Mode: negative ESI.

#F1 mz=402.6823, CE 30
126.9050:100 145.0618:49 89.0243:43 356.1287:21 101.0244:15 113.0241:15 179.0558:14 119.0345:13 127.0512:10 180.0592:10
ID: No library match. No formula scored well. The spectrum may be mixed. Retention 36 s.

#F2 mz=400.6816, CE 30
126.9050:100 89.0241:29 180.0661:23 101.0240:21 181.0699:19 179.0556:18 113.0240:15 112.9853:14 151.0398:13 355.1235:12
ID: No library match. No formula scored well. The spectrum may be mixed. Retention 36 s.

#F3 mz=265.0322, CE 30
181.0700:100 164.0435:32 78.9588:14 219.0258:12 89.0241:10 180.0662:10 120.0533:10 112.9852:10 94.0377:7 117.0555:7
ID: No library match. No formula scored well. Neutral losses: CH2O2 to 219.0258. Retention 43 s.

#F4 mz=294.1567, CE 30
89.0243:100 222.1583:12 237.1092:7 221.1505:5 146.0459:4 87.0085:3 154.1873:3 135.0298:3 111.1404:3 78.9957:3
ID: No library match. Candidate ion formulas, none certain: C12H24NO7- (score 0.71, explains 48%). Retention 45 s.

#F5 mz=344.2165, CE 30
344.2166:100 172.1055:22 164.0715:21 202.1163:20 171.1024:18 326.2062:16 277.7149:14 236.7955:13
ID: The ion is C18H31O6-. What was isolated is the M+1 isotope of that ion. Retention 48 s.

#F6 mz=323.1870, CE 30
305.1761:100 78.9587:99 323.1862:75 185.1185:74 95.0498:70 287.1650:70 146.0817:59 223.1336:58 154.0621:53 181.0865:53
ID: Best ion formula, uncertain: C18H27O5-. Retention 50 s.
Peak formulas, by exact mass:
  323.1862: C18H27O5- (precursor)
  305.1761: C18H25O4- (loss of H2O)
  287.1650: C18H23O3- (loss of 2 H2O)
  223.1336: C13H19O3- (loss of C5H8O2)
  185.1185: C10H17O3- (loss of C8H10O2)
  181.0865: C10H13O3- (loss of C8H14O2)
  95.0498: C6H7O-

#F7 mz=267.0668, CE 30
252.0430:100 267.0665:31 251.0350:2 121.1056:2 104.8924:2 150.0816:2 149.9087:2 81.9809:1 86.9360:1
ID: Tentatively Formononetin, COc1ccc(-c2coc3cc(O)ccc3c2=O)cc1 (C16H12O4, [M-H]-). Retention 54 s.
Peak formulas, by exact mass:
  267.0665: C16H11O4- (precursor)
  252.0430: C15H8O4-•
Candidates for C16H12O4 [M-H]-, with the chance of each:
  Formononetin, COc1ccc(-c2coc3cc(O)ccc3c2=O)cc1 (0.61)
  isoformononetin, COc1ccc2c(=O)c(-c3ccc(O)cc3)coc2c1 (0.08)
  other (0.31)

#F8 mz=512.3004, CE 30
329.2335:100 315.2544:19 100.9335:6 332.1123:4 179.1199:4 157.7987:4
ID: Tentatively the lipid LPC 13:0 (C21H44NO7P, [M+CH3COO]-). Retention 58 s.
Peak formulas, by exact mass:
  332.1123: C10H23NO9P- (loss of C13H24)
  329.2335: C18H33O5- (loss of C5H14NO4P)
  315.2544: C18H35O4- (loss of C5H12NO5P)

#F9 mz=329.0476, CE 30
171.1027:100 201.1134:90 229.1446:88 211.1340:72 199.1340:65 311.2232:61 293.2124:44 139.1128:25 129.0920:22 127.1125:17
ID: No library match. No formula scored well. The spectrum may be mixed. Retention 68 s.

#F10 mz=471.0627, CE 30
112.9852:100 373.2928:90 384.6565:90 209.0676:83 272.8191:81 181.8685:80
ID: Likely inorganic or metal-containing ion. Retention 72 s.

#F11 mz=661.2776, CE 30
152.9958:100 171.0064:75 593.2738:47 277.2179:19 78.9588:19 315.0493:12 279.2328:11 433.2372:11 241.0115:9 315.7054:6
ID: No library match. Candidate ion formulas, none certain: C27H51O14P2- (score 0.68, explains 80%); C34H46O11P- (score 0.22, explains 80%). If right, neutral C27H52O14P2, [M-H]-. Assuming C27H51O14P2-: peaks explained: 433.2372 C21H38O7P-, 279.2328 C18H31O2-, 277.2179 C18H29O2-, 241.0115 C6H10O8P-, 171.0064 C3H8O6P-, 152.9958 C3H6O5P-, 78.9588 O3P-. Retention 83 s.

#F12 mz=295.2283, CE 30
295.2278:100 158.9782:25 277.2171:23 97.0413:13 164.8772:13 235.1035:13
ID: Best ion formula, uncertain: C18H31O3-. Retention 85 s.

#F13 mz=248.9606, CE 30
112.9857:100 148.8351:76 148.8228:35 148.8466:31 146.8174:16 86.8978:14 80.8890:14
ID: Likely inorganic or metal-containing ion. Retention 96 s.

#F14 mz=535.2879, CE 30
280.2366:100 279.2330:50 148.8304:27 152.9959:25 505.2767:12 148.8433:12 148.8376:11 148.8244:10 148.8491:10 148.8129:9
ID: Best ion formula, uncertain: C25H45NO9P-. What was isolated is the M+1 isotope of that ion. Retention 114 s.

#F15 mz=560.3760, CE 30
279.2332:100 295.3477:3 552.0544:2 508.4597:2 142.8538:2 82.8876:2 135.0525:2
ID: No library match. Candidate ion formulas, none certain: C36H50NO4- (score 0.43, explains 52%). The spectrum may be mixed. Retention 140 s.

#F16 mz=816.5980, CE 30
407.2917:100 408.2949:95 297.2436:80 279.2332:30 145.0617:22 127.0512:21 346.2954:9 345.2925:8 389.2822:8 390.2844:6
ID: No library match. No formula scored well. Retention 149 s.

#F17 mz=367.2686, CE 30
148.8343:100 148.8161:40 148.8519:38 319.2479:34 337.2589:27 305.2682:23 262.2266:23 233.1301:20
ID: The ion is C21H36NO4-. What was isolated is the M+1 isotope of that ion. Retention 176 s.

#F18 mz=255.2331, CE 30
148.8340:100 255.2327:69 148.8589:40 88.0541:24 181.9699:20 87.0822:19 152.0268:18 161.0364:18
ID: Best ion formula, uncertain: C16H31O2-. Possibly formed in the source. Much of the strong signal is not assigned to this ion. Retention 192 s.

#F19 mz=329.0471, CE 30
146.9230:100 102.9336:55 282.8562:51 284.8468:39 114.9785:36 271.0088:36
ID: Likely inorganic or metal-containing ion. Retention 237 s.

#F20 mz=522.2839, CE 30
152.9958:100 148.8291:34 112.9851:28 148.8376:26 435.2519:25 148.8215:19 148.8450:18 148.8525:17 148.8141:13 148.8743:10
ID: The ion is C24H45NO9P-. Much of the strong signal is not assigned to this ion. Retention 251 s.

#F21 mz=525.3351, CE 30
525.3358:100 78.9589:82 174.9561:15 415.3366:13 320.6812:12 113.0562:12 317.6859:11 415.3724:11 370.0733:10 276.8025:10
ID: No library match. Candidate ion formulas, none certain: C29H50O6P- (score 0.33, explains 32%). Retention 256 s.

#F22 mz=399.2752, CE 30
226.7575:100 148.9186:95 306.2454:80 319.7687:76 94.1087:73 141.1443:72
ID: Best ion formula, uncertain: C22H39O6-. Much of the strong signal is not assigned to this ion. Retention 258 s.

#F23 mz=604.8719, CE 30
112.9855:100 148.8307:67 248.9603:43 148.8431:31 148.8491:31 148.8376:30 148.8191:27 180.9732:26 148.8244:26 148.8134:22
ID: Likely inorganic or metal-containing ion. The spectrum may be mixed. Retention 267 s.

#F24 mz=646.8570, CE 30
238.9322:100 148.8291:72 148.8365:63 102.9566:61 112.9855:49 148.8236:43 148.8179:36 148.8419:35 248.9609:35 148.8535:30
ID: Likely inorganic or metal-containing ion. Retention 270 s.

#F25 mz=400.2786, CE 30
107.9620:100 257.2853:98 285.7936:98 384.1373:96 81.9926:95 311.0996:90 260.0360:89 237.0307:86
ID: Best ion formula, uncertain: C22H39O6-. What was isolated is the M+1 isotope of that ion. Retention 280 s.

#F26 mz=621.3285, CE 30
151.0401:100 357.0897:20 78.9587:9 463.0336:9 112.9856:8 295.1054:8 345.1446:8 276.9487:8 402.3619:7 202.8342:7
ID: Best ion formula, uncertain: C33H49O11-. This scan alone may not settle the call. Retention 294 s.
Peak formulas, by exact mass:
  151.0401: C8H7O3-

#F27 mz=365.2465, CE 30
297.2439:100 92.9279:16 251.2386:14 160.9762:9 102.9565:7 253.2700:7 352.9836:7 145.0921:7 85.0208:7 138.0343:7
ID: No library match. Candidate ion formulas, none certain: C18H38O5P- (score 0.48, explains 42%); C19H38ClO4- (score 0.14, explains 35%). Retention 322 s.

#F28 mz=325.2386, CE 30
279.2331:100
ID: The ion is C19H33O4-. This scan alone may not settle the call. Retention 352 s.
Peak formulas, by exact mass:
  279.2331: C18H31O2- (loss of CH2O2)

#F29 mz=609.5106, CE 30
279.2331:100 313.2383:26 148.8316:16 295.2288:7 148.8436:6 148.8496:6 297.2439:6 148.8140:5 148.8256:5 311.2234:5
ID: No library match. Candidate ion formulas, none certain: C37H69O6- (score 0.71, explains 44%). Assuming C37H69O6-: assigned ions: 313.2383 C18H33O4-, 311.2234 C18H31O4-, 297.2439 C18H33O3-, 295.2288 C18H31O3-, 279.2331 C18H31O2-. Retention 353 s.

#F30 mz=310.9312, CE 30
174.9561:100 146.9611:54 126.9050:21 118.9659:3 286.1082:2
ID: Likely inorganic or metal-containing ion. This scan alone may not settle the call. The spectrum may be mixed. Retention 354 s.

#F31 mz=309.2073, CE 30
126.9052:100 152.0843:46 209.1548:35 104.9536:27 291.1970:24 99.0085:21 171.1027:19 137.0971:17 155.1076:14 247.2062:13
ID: Best ion formula, uncertain: C18H29O4-. The spectrum may be mixed. Retention 354 s.
Peak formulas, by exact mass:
  291.1970: C18H27O3- (loss of H2O)
  247.2062: C17H27O- (loss of CH2O3)
  209.1548: C13H21O2- (loss of C5H8O2)
  171.1027: C9H15O3- (loss of C9H14O)
  155.1076: C9H15O2- (loss of C9H14O2)
  152.0843: C9H12O2-•
  137.0971: C9H13O- (loss of C9H16O3)
  99.0085: C4H3O3-

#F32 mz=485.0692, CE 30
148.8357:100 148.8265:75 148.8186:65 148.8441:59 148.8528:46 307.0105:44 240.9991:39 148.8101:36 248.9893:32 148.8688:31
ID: Likely inorganic or metal-containing ion. Retention 358 s.

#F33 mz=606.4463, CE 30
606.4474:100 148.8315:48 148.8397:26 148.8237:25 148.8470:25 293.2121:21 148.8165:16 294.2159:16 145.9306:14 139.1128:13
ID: Best ion formula, uncertain: C36H61O7-. What was isolated is the M+1 isotope of that ion. Retention 365 s.

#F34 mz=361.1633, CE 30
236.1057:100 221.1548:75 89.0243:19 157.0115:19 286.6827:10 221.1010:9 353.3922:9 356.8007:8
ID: Tentatively CC(C)(C)C1=CC(O)(CCC(=O)O)C=C(C(C)(C)C)C1=O (C17H26O4, [M-H+HCOONa]-). Another ion of the same compound would help confirm this. Retention 369 s.
Peak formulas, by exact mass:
  236.1057: C13H16O4-•
  221.1548: C14H21O2- (loss of C4H5NaO4)
  157.0115: C4H6NaO5-
  89.0243: C3H5O3-

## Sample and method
Source: Helicoverpa armigera
Acquired on: Thermo Fusion Tribrid Orbitrap
Sample: method: negative mode; medium: artificial diet; time: mid response (12-24 h); treatment: artificial diet with rCanPI-7 protease inhibitor; material: whole larvae; chromatography: Reversed phase; ACQUITY UPLC HSS T3 (100 x 2.1mm,1.8um)
Dataset: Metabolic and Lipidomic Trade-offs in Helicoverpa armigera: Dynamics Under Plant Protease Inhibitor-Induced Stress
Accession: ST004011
